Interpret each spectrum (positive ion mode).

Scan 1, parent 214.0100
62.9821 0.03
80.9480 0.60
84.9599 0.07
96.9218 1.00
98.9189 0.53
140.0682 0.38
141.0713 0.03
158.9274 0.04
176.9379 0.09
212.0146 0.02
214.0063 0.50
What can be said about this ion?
Likely inorganic or metal-containing ion. RT 16 s.

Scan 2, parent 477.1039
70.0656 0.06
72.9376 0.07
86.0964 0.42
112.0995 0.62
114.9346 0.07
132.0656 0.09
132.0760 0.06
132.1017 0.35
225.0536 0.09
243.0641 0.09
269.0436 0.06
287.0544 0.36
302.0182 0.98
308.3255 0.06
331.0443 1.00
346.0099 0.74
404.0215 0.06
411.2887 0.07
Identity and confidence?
No formula scored well. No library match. RT 25 s.

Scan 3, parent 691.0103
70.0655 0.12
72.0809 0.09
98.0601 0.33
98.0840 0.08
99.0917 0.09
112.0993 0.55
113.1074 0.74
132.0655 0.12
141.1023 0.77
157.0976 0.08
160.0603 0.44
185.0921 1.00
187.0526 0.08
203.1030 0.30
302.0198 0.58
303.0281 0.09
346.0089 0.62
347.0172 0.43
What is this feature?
The ion at 346.0089 would be the monomer if this is a proton-bound dimer. No formula scored well. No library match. RT 27 s.

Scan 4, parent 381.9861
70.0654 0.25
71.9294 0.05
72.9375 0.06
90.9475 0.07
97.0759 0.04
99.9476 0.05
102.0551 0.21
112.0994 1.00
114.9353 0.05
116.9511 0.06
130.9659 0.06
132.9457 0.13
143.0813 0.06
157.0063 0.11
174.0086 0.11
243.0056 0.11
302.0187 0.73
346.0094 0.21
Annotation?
Neutral losses: HCl to 346.0094. No formula scored well. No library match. RT 27 s.

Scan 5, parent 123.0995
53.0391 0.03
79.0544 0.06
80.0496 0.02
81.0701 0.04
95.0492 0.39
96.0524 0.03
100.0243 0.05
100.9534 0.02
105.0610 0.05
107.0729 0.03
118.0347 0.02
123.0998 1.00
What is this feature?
The ion is C8H12N+. The selected precursor is its M+1 isotope peak. RT 31 s.

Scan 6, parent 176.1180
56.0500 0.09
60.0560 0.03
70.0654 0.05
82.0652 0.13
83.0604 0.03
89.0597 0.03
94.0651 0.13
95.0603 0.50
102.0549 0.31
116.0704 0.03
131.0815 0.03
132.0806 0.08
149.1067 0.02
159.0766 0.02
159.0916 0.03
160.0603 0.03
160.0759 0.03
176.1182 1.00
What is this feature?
C10H14N3+; most likely C10H13N3 as [M+H]+. No structure assigned. RT 32 s.
Fragment ions: 56.0500 C3H6N+ | 70.0654 C4H8N+ | 82.0652 C5H8N+ loss of C5H6N2 | 83.0604 C4H7N2+ loss of C6H7N | 94.0651 C6H8N+ loss of C4H6N2 | 95.0603 C5H7N2+ loss of C5H7N | 132.0806 C9H10N+ loss of CH4N2 | 159.0916 C10H11N2+ loss of NH3 | 176.1182 C10H14N3+ (precursor)

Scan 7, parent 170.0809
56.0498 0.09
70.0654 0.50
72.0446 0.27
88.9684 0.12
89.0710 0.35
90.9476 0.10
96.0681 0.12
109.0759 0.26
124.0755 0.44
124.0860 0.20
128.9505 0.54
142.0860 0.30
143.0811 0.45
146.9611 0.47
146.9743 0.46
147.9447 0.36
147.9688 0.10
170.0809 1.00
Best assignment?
C8H12NO3+; most likely C8H11NO3 as [M+H]+. No structure assigned. RT 37 s.

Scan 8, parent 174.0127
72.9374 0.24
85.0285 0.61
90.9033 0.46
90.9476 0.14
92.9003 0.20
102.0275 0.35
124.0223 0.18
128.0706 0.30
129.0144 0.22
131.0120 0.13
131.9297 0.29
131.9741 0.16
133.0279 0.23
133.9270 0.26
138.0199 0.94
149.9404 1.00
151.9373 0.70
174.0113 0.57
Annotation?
No formula scored well. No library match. RT 38 s.

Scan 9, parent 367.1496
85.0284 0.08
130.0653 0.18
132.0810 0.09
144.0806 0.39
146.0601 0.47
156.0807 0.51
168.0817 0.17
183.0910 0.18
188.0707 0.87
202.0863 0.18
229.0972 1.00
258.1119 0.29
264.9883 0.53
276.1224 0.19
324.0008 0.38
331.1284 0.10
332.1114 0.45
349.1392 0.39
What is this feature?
Likely 1-beta-D-Glucopyranosyl-L-tryptophan, NC(Cc1cn(C2OC(CO)C(O)C(O)C2O)c2ccccc12)C(=O)O or a close isomer (C17H22N2O7, [M+H]+). RT 46 s.
Possible structures for C17H22N2O7 [M+H]+ (probability): Tryptophan 2-C-mannoside, NC(Cc1c(C2OC(CO)C(O)C(O)C2O)[nH]c2ccccc12)C(=O)O 30% | 1-beta-D-Glucopyranosyl-L-tryptophan, NC(Cc1cn(C2OC(CO)C(O)C(O)C2O)c2ccccc12)C(=O)O 22% | O=C(O)C1Cc2c([nH]c3ccccc23)C(C(O)C(O)C(O)C(O)CO)N1 3% | something else 45%
Fragment ions: 85.0284 C4H5O2+ | 130.0653 C9H8N+ | 132.0810 C9H10N+ | 144.0806 C10H10N+ | 146.0601 C9H8NO+ | 156.0807 C11H10N+ | 168.0817 C12H10N+ | 183.0910 C12H11N2+ | 188.0707 C11H10NO2+ | 202.0863 C12H12NO2+ | 229.0972 C13H13N2O2+ | 258.1119 C15H16NO3+ | 276.1224 C15H18NO4+ loss of C2H5NO3 | 331.1284 C17H19N2O5+ loss of 2 H2O | 349.1392 C17H21N2O6+ loss of H2O

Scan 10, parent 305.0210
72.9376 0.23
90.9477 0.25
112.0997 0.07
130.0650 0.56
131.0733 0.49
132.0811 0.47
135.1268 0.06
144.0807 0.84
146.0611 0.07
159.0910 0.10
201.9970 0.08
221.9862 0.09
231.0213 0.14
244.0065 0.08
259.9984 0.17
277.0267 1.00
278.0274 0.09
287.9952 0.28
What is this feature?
Neutral losses: NH3 to 287.9952, CO to 277.0267, C2H2O3 to 231.0213. No formula scored well. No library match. RT 54 s.

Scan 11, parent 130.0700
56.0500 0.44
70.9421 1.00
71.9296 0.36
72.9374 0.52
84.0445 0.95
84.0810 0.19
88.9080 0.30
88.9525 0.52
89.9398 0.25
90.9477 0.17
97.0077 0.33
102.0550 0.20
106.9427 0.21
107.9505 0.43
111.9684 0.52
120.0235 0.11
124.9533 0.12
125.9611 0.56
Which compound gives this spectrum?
No formula scored well. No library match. RT 58 s.

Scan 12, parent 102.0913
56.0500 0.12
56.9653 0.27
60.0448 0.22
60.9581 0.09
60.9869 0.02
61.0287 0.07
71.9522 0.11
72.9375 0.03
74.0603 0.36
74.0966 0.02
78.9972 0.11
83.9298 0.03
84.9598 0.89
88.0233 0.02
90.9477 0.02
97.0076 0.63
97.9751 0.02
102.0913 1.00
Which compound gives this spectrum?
The ion is C5H12NO+. Some main peaks are unassigned, so the spectrum may be mixed. RT 148 s.

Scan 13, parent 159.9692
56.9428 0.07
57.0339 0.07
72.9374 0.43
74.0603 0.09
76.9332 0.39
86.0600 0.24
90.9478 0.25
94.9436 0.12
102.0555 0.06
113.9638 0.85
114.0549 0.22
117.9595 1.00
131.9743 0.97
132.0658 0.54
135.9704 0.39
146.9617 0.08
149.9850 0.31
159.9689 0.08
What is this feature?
Likely inorganic or metal-containing ion. RT 193 s.

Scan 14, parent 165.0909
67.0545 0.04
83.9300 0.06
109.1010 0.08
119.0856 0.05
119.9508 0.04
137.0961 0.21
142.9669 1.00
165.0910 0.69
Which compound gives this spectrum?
C10H13O2+; most likely C10H12O2 as [M+H]+. No structure assigned. RT 217 s.

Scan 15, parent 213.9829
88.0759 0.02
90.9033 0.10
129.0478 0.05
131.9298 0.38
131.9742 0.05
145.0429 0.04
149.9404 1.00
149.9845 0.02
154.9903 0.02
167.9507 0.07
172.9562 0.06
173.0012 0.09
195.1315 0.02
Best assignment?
Likely inorganic or metal-containing ion. RT 224 s.

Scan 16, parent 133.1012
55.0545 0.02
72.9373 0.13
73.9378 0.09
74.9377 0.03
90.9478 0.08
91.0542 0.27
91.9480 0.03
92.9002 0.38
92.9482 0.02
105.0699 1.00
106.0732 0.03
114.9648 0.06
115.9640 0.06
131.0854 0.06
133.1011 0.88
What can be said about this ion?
C10H13+; most likely C10H14O as [M+H-H2O]+. No structure assigned. A better scan would help confirm this. RT 225 s.
Possible structures for C10H14O [M+H-H2O]+ (probability): Perillaldehyde, C=C(C)C1CC=C(C=O)CC1 7% | p-Cymen-8-ol, Cc1ccc(C(C)(C)O)cc1 4% | something else 89%
Fragment ions: 91.0542 C7H7+ loss of C3H6 | 105.0699 C8H9+ loss of C2H4 | 133.1011 C10H13+ (precursor)

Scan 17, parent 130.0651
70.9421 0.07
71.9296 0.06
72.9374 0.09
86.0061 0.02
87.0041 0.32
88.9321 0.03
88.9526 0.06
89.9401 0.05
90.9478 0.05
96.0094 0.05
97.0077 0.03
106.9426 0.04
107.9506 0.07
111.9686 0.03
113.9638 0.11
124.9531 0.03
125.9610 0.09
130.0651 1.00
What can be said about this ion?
Best ion formula, uncertain: C9H8N+. The call may need more than this one scan. RT 227 s.

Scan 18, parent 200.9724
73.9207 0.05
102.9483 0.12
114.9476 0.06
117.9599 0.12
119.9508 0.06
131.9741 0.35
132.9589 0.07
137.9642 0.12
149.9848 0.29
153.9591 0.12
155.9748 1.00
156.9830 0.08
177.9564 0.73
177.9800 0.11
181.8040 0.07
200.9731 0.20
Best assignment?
Likely inorganic or metal-containing ion. RT 228 s.

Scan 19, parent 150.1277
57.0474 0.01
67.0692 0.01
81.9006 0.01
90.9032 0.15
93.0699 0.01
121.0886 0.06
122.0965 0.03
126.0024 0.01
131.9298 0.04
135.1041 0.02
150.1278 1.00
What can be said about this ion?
The ion is C10H16N+. RT 228 s.

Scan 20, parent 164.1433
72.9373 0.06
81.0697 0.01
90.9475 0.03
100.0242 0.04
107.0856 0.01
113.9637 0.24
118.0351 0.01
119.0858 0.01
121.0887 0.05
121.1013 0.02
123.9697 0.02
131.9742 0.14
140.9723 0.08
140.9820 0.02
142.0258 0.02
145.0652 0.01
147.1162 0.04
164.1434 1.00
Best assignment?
Best ion formula, uncertain: C11H18N+. The call may need more than this one scan. RT 242 s.

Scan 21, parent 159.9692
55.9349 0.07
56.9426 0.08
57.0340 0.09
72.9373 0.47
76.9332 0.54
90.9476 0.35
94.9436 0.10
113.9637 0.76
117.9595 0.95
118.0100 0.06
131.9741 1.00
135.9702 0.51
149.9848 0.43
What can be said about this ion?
Likely inorganic or metal-containing ion. RT 244 s.

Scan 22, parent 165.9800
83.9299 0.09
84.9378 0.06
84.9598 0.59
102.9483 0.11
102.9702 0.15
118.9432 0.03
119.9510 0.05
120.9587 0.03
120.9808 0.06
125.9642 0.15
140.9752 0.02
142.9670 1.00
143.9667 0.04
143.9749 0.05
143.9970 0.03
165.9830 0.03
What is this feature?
Likely inorganic or metal-containing ion. RT 258 s.

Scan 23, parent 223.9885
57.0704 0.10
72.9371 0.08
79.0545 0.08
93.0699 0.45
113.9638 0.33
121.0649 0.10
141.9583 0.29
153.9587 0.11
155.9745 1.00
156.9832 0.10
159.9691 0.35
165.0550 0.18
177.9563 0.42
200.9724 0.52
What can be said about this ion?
Likely inorganic or metal-containing ion. RT 277 s.

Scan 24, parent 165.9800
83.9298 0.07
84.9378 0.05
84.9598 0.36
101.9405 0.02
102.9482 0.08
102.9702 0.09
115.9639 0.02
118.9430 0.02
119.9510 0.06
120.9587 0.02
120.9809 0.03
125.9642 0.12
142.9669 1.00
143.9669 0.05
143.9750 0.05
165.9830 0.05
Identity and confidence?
Likely inorganic or metal-containing ion. RT 288 s.

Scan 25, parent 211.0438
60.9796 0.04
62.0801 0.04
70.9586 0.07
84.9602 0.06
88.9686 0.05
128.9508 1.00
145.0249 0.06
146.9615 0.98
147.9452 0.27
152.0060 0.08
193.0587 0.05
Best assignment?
Likely inorganic or metal-containing ion. RT 289 s.

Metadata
Organism or sample type: Rattus norvegicus
MS platform: Q Exactive
Study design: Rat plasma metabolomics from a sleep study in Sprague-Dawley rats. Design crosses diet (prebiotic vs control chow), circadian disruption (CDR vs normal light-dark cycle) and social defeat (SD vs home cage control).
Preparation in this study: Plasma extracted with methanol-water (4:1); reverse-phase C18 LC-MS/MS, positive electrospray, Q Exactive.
Light cycle: normal light-dark
Method: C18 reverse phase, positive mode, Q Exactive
Strain: Sprague-Dawley
Material: blood plasma
Treatment: control diet
Time: day 60
Extract: methanol-water (4:1)
Latitude and longitude as deposited: 40.10 N, 102.50 W
Project: ONR Primary - Rat - plasma
Tags: GNPS, ONR, sleep, metabolomics
